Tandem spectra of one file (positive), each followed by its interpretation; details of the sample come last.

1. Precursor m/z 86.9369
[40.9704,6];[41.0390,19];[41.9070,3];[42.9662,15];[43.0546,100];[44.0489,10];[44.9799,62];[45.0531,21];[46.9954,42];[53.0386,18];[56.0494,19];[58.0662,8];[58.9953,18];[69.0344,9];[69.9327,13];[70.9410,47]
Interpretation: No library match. No confident formula. Observed at 3.7 min.

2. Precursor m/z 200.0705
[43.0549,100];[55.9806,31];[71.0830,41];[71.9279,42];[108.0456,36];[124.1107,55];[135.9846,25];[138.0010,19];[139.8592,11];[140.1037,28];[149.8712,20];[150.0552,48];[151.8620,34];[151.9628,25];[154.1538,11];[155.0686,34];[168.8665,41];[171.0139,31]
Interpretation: Tentative composition C12H10NO2+. Some main peaks are unassigned, so the spectrum may be mixed. Observed at 3.6 min.

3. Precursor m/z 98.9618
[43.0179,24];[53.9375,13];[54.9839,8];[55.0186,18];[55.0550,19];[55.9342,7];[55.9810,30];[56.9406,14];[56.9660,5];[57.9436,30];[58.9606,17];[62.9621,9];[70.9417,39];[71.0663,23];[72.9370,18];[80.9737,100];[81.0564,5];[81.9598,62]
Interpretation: Reads as inorganic or metal-containing ion. Confidence 0.80. Observed at 3.5 min.

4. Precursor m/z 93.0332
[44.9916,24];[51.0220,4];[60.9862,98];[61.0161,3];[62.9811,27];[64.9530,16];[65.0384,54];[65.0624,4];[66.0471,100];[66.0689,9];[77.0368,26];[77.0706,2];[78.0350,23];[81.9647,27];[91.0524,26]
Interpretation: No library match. No confident formula. Losses from the precursor: CO to 65.0384. Low-mass fragments fit 65.0384 C5H5+. Observed at 3.6 min.

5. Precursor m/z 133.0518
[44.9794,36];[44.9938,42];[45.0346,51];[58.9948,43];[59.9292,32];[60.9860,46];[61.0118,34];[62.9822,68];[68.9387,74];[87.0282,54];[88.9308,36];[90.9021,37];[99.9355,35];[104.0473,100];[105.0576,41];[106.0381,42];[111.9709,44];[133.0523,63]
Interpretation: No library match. No confident formula. Losses from the precursor: CO to 105.0576. Low-mass fragments fit 45.0346 C2H5O+. Observed at 3.7 min.

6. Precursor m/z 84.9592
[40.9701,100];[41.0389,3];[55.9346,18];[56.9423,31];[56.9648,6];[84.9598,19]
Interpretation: Reads as inorganic or metal-containing ion. Confidence 0.80. Observed at 3.6 min.

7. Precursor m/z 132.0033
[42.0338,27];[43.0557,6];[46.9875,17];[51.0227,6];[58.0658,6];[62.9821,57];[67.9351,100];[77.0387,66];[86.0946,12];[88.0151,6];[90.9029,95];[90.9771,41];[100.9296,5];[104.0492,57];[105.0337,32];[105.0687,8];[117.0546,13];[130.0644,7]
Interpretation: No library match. No confident formula. Observed at 3.6 min.

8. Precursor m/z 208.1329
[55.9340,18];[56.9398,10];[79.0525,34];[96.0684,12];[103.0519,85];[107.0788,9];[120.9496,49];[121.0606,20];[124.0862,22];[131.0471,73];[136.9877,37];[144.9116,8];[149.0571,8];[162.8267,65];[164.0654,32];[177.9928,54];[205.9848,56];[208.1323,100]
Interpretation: Tentative composition C12H18NO2+. Some main peaks are unassigned, so the spectrum may be mixed. Observed at 3.6 min.

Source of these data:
Species: Homo sapiens
Mass spectrometer: 6545 Q-TOF LC/MS
Run details: method: reversed-phase LC; dose: 5 uL injection
Dataset: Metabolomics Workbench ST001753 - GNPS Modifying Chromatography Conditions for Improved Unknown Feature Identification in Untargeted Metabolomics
Tags: GNPS
